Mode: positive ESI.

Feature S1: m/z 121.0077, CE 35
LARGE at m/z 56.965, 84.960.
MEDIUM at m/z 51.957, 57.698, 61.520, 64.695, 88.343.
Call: Reads as inorganic or metal-containing ion. This scan alone may not settle the call. (p = 0.78) The spectrum may be mixed. Observed at 792 s.

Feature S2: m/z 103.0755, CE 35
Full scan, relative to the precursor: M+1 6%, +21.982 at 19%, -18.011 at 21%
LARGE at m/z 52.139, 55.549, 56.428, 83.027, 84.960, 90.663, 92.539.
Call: Ion formula probably C5H11O2+. This scan alone may not settle the call. Some main peaks are unassigned, so the spectrum may be mixed. Observed at 793 s.

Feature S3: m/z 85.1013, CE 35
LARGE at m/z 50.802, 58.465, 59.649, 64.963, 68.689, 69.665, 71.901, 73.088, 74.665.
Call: Ion formula probably C6H13+. Some main peaks are unassigned, so the spectrum may be mixed. The spectrum may be mixed. Observed at 793 s.

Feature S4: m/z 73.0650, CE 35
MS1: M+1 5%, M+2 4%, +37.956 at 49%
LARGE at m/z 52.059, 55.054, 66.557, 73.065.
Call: Composition C4H9O+; not identified further. This scan alone may not settle the call. Observed at 794 s.

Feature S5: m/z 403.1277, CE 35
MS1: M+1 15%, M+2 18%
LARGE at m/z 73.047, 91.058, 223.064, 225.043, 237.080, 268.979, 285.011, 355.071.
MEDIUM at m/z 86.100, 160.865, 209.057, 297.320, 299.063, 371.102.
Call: Reads as siloxane background ion. (p = 0.95). Observed at 795 s.

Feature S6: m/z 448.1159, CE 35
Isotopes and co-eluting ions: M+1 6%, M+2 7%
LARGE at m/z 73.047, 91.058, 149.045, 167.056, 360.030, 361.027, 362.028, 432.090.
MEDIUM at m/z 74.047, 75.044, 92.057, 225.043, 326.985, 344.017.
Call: Reads as metal adduct ion. (p = 0.89). Observed at 796 s.

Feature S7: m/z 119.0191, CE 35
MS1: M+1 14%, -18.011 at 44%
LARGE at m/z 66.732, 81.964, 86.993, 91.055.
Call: Likely magnesium adduct ion: MgC2H7O4+. This scan alone may not settle the call. (p = 0.73). Observed at 798 s.

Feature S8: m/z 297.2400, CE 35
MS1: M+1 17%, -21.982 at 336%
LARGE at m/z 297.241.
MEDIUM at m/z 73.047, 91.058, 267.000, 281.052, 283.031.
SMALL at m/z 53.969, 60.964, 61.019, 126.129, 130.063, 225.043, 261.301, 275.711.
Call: Composition C16H34NaO3+; not identified further. This ion alone may not settle the call. Observed at 799 s.

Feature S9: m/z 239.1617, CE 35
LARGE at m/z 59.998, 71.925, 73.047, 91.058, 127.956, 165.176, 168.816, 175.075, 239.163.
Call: Reads as siloxane background ion. This scan alone may not settle the call. (p = 0.93) The spectrum may be mixed. Observed at 800 s.

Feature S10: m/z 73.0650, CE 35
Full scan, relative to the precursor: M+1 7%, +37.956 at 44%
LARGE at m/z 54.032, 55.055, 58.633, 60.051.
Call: Composition C4H9O+; not identified further. Some main peaks are unassigned, so the spectrum may be mixed. Observed at 800 s.

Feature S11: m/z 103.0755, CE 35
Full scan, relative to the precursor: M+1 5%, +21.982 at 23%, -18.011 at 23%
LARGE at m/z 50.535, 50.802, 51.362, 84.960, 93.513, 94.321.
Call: Ion formula probably C5H11O2+. This scan alone may not settle the call. Some main peaks are unassigned, so the spectrum may be mixed. Observed at 800 s.

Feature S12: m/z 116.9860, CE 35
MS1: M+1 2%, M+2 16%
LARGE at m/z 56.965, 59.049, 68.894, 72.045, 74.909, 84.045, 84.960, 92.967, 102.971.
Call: Reads as inorganic or metal-containing ion. (p = 0.80). Observed at 802 s.

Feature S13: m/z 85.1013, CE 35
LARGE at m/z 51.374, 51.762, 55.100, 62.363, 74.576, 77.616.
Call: Ion formula probably C6H13+. This scan alone may not settle the call. Some main peaks are unassigned, so the spectrum may be mixed. The spectrum may be mixed. Observed at 803 s.

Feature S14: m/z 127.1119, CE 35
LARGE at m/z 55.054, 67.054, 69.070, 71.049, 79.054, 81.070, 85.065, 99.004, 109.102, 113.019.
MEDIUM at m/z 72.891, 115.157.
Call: Ion C8H15O+, likely [M+H]+ of C8H14O; structure open. (p = 0.89) The spectrum may be mixed. Observed at 804 s.
Peaks:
- 109.102 C8H13+
- 85.065 C5H9O+
- 81.070 C6H9+
- 79.054 C6H7+
- 71.049 C4H7O+
- 69.070 C5H9+
- 67.054 C5H7+
- 55.054 C4H7+

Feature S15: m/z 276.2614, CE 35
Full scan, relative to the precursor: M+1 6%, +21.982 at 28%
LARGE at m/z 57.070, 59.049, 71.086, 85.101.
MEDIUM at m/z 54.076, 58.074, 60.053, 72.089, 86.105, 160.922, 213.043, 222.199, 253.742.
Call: Ion C16H35O3+, likely [M+H]+ of C16H34O3; structure open. What was isolated is the M+1 isotope of that ion. (p = 0.92). Observed at 805 s.

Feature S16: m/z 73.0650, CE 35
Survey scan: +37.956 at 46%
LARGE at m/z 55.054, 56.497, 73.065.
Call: Composition C4H9O+; not identified further. This scan alone may not settle the call. (p = 0.97). Observed at 805 s.
Ranked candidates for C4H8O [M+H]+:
- 2-methylpropanal, CC(C)C=O, p=0.13
- Butanone, CCC(C)=O, p=0.07
- Butanal, CCCC=O, p=0.04
- other, p=0.76
Peaks:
- 73.065 C4H9O+ (precursor)
- 55.054 C4H7+

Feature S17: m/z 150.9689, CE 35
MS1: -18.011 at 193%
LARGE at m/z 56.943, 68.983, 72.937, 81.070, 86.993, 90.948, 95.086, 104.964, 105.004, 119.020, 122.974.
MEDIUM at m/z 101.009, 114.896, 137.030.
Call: Likely iron adduct ion: FeC2H7O4+. (p = 0.97). Observed at 805 s.

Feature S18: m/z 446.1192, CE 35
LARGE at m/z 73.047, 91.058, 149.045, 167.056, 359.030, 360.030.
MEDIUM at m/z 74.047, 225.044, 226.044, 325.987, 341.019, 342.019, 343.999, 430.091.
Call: Reads as siloxane background ion. (p = 0.95). Observed at 806 s.

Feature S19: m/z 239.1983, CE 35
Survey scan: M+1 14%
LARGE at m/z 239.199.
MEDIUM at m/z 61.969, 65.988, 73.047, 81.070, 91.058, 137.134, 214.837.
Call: Reads as siloxane background ion. This scan alone may not settle the call. (p = 0.93). Observed at 807 s.

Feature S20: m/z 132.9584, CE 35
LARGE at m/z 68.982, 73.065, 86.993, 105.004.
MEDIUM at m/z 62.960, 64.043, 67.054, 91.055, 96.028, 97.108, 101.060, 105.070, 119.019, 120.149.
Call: Unknown. The spectrum may be mixed. Observed at 808 s.

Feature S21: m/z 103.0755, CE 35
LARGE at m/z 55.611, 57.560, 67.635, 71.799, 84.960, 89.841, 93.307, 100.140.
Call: Ion formula probably C5H11O2+. This scan alone may not settle the call. Some main peaks are unassigned, so the spectrum may be mixed. The spectrum may be mixed. Observed at 809 s.

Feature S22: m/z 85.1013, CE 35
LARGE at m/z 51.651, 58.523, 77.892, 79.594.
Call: Ion formula probably C6H13+. This scan alone may not settle the call. Some main peaks are unassigned, so the spectrum may be mixed. The spectrum may be mixed. Observed at 809 s.

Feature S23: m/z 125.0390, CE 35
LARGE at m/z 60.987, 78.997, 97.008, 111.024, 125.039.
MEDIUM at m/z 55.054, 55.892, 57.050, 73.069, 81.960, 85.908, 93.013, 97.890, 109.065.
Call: Likely aluminium adduct ion: AlC2H10O4+. (p = 0.86). Observed at 810 s.

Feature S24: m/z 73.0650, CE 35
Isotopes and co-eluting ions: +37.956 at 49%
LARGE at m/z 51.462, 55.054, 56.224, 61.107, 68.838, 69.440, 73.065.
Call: Composition C4H9O+; not identified further. This scan alone may not settle the call. Observed at 810 s.

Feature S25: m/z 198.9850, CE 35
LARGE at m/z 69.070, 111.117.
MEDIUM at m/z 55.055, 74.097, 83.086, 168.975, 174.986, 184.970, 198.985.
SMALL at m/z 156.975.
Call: Not annotated. The spectrum may be mixed. Observed at 812 s.

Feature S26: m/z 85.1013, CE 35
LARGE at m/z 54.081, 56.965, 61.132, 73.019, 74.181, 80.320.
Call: Ion formula probably C6H13+. Some main peaks are unassigned, so the spectrum may be mixed. The spectrum may be mixed. Observed at 814 s.

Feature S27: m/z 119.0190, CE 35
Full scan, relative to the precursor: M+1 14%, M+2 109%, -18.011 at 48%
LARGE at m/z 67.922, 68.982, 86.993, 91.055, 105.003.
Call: Likely magnesium adduct ion: MgC2H7O4+. This scan alone may not settle the call. (p = 0.73). Observed at 814 s.

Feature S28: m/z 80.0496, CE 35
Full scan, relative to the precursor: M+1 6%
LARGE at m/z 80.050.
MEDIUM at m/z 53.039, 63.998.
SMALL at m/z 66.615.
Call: Ion formula probably C5H6N+. Observed at 816 s.

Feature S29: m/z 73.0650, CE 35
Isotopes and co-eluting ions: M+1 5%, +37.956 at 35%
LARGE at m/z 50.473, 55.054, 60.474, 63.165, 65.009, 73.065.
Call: Composition C4H9O+; not identified further. Observed at 816 s.

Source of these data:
Organism: Vibrio cholerae
Mass spectrometer: Thermo Fusion Orbitrap
Sample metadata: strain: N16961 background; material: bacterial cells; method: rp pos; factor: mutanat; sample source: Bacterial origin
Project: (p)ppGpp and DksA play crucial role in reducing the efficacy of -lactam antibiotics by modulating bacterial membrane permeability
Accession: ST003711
